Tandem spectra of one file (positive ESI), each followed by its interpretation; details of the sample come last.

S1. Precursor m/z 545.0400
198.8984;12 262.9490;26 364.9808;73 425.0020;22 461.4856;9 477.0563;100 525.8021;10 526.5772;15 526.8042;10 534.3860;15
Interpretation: Neutral losses: C6H12O6 to 364.9808. Tentative formulas, best first: C20H17O18+ 0.09.

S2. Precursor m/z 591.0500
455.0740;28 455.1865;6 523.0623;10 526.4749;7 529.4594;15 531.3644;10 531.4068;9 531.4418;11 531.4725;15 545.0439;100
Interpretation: Neutral losses: CH2O2 to 545.0439. Tentative formulas, best first: C26H20ClO14+ 0.11.

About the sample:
Instrument: LTQ Orbitrap
Material: polyphenol standard compound
Extract: 75% methanol with 0.1% formic acid
Run type: standard
Title: MSn study of polyphenol standards
